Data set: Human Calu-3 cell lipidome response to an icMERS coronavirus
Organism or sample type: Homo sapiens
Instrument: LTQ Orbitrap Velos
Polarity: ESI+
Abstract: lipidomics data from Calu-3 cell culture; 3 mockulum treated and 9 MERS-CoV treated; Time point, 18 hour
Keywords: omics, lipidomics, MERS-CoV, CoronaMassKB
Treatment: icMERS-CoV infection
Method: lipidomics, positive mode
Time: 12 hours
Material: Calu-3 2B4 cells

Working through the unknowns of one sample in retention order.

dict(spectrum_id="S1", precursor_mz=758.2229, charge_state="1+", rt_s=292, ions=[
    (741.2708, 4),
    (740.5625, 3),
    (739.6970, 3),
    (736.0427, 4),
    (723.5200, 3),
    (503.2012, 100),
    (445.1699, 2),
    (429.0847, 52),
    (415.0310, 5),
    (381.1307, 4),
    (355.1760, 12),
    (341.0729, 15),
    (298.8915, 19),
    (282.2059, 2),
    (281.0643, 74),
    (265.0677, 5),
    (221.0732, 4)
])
Likely siloxane background ion. A better scan would help confirm this.

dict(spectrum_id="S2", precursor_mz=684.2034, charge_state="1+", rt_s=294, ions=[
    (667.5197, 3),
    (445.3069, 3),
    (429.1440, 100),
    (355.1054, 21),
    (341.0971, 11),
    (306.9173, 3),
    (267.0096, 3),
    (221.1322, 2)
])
Likely siloxane background ion. A better scan would help confirm this.

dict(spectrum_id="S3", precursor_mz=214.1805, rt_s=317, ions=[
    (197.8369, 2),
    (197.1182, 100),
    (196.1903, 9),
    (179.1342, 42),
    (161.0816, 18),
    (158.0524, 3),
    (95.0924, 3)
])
Composition C12H24NO2+; not identified further. A better scan would help confirm this. Much of the strong signal is not assigned to this ion.

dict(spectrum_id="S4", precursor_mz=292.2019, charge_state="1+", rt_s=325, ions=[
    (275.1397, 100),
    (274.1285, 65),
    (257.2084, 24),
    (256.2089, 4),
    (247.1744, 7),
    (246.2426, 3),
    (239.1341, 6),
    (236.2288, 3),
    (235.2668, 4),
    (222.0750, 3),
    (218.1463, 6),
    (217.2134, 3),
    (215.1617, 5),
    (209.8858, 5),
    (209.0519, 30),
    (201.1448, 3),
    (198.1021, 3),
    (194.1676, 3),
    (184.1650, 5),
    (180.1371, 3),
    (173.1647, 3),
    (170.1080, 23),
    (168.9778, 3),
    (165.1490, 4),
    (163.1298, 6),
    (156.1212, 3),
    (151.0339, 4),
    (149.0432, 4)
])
Ion formula probably C16H26N3O2+. A better scan would help confirm this.

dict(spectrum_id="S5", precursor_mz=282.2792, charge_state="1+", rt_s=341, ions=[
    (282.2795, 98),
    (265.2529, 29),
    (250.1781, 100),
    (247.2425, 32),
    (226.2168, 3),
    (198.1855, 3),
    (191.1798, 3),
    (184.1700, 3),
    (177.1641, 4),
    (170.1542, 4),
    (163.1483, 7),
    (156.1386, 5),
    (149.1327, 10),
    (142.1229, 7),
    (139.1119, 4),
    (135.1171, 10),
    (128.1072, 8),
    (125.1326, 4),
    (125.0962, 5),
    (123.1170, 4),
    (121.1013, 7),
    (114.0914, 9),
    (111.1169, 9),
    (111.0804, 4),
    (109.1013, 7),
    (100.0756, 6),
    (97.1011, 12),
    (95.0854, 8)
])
Composition C18H36NO+; not identified further.

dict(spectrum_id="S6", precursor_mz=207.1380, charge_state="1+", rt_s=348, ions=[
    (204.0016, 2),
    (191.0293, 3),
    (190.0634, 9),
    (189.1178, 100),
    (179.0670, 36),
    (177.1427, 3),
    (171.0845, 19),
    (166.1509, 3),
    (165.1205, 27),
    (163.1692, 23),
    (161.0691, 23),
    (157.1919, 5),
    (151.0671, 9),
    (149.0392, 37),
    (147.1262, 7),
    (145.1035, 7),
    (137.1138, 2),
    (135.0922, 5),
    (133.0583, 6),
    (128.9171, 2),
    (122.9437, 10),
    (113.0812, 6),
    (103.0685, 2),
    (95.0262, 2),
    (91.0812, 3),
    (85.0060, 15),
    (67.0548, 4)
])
Composition C13H19O2+; not identified further. A better scan would help confirm this. Much of the strong signal is not assigned to this ion.

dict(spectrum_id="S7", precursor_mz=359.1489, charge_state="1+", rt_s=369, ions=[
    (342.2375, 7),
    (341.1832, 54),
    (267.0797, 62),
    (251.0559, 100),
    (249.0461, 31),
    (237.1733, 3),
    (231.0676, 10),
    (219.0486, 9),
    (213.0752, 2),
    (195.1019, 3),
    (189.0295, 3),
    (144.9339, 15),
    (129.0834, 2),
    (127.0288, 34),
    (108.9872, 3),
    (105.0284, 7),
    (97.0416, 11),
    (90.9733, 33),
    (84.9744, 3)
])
Ion formula probably C20H23O6+. A better scan would help confirm this. Much of the strong signal is not assigned to this ion.

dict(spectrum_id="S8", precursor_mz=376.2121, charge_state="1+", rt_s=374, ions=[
    (341.1796, 30),
    (209.0686, 100, "C10H11NO4+•"),
    (191.0825, 16),
    (173.0754, 11)
])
Composition C21H30NO5+; not identified further. Class: Benzene and substituted derivatives. A better scan would help confirm this.

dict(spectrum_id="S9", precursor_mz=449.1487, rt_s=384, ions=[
    (449.1487, 24, "precursor"),
    (393.0866, 100, "C15H23O8P2+ (C4H8 lost)"),
    (337.0238, 37, "C11H15O8P2+ (C8H16 lost)"),
    (260.9926, 9, "C5H11O8P2+ (C14H20 lost)")
])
Ion formula probably C19H31O8P2+. A better scan would help confirm this.
Possible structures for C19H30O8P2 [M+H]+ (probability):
- CC(C)(C)c1ccc(OP2(=O)OCC3(COP(=O)(O)OC3)CO2)c(C(C)(C)C)c1 0.32
- not listed 0.68

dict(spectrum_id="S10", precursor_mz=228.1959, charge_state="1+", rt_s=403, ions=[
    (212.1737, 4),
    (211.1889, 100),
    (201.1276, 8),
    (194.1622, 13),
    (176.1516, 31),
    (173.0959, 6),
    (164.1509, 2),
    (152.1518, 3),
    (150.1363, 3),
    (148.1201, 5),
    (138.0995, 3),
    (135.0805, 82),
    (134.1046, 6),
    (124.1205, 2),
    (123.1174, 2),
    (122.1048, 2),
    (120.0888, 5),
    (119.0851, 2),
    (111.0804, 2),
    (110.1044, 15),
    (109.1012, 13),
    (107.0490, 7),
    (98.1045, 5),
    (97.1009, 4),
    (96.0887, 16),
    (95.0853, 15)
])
Ion formula probably C13H26NO2+. Much of the strong signal is not assigned to this ion.

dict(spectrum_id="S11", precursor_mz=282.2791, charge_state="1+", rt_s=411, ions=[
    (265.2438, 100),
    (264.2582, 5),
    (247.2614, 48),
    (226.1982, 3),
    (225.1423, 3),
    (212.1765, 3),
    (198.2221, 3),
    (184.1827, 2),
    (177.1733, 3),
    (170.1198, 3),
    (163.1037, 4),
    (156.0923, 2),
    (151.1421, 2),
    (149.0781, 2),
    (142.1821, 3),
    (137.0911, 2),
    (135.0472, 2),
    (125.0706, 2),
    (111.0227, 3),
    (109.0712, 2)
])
Ion formula probably C18H36NO+. A better scan would help confirm this. Much of the strong signal is not assigned to this ion.

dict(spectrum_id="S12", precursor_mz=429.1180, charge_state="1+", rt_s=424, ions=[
    (429.1184, 100, "precursor"),
    (385.0925, 60, "C20H17O8+ (C2H4O lost)"),
    (359.0768, 5, "C18H15O8+ (C4H6O lost)"),
    (341.0658, 12, "C18H13O7+ (C4H8O2 lost)"),
    (219.0652, 1),
    (193.0497, 11, "C10H9O4+"),
    (175.0393, 2),
    (149.0236, 5, "C8H5O3+")
])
Likely formula C22H20O9 ([M+H]+, ion C22H21O9+). Class: Carboxylic acids and derivatives.
Possible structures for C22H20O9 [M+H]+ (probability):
- O=C1OCCOCCOC(=O)c2cccc(c2)C(=O)OCCOC(=O)c2cccc1c2 0.27
- O=C1OCCOCCOC(=O)c2ccc(cc2)C(=O)OCCOC(=O)c2ccc1cc2 0.27
- not listed 0.46

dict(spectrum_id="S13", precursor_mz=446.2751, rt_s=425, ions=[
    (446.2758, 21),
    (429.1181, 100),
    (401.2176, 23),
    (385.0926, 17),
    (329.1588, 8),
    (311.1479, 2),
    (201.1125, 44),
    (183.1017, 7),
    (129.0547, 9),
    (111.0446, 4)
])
Likely formula C22H36O8 ([M+NH4]+, ion C22H40NO8+). Much of the strong signal is not assigned to this ion.

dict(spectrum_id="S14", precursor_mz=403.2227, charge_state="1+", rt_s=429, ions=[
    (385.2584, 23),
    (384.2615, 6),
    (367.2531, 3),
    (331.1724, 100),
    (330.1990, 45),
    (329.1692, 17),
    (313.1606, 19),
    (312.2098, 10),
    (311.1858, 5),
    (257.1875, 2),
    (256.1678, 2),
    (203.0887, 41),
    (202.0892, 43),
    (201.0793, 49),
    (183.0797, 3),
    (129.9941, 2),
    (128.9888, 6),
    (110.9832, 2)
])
Ion formula probably C22H31N2O5+. Much of the strong signal is not assigned to this ion.

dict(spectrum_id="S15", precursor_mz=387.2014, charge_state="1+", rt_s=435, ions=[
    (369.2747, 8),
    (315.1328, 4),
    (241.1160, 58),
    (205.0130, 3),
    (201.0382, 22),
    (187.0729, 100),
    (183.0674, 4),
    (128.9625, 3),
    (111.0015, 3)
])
Composition C19H31O8+; not identified further. A better scan would help confirm this. Much of the strong signal is not assigned to this ion.

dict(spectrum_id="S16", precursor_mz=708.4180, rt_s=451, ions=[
    (601.3236, 4),
    (473.2751, 19, "C24H41O9+"),
    (455.2642, 6, "C24H39O8+"),
    (445.2433, 2),
    (401.2176, 32, "C20H33O8+"),
    (373.1865, 3),
    (301.1649, 4, "C15H25O6+"),
    (287.1484, 4, "C14H23O6+"),
    (273.1699, 100, "C14H25O5+"),
    (255.1595, 47, "C14H23O4+"),
    (245.1384, 3),
    (201.1125, 71, "C10H17O4+"),
    (187.0968, 4, "C9H15O4+"),
    (183.1018, 31, "C10H15O3+"),
    (147.0656, 5, "C6H11O4+"),
    (129.0547, 11, "C6H9O3+"),
    (111.0441, 8, "C6H7O2+"),
    (101.0596, 6, "C5H9O2+")
])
Likely formula C34H58O14 ([M+NH4]+, ion C34H62NO14+).

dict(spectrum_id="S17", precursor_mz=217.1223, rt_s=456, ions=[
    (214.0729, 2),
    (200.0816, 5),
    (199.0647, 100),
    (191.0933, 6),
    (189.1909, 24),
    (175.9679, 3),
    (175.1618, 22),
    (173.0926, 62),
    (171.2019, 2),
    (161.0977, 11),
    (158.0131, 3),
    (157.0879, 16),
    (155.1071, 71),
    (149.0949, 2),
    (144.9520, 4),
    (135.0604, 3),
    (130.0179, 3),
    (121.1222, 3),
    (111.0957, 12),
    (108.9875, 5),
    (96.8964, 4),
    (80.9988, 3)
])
Ion formula probably C14H17O2+. A better scan would help confirm this. Much of the strong signal is not assigned to this ion.

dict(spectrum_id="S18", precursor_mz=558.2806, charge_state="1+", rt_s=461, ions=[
    (541.2553, 13, "C29H37N2O8+ (NH3 lost)"),
    (451.1871, 3),
    (413.2074, 3),
    (395.1970, 9, "C23H27N2O4+ (C6H13NO4 lost)"),
    (361.1193, 2),
    (341.1500, 20, "C19H21N2O4+"),
    (323.1396, 100, "C19H19N2O3+"),
    (297.1599, 3),
    (287.1031, 5, "C15H15N2O4+"),
    (269.0925, 23, "C15H13N2O3+"),
    (243.1130, 3),
    (204.1024, 3),
    (201.1126, 21, "C10H17O4+"),
    (183.1019, 15, "C10H15O3+"),
    (160.1125, 3),
    (150.0552, 39, "C8H8NO2+"),
    (147.0654, 9, "C6H11O4+"),
    (132.0446, 51, "C8H6NO+"),
    (129.0548, 44, "C6H9O3+"),
    (111.0441, 43, "C6H7O2+"),
    (106.0651, 6, "C7H8N+"),
    (101.0596, 17, "C5H9O2+")
])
Likely formula C29H36N2O8 ([M+NH4]+, ion C29H40N3O8+).

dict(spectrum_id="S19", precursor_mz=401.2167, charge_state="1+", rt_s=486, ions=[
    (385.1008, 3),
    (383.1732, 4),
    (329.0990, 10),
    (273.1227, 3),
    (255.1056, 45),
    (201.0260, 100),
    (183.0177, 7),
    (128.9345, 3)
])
Composition C20H33O8+; not identified further. A better scan would help confirm this. Much of the strong signal is not assigned to this ion.
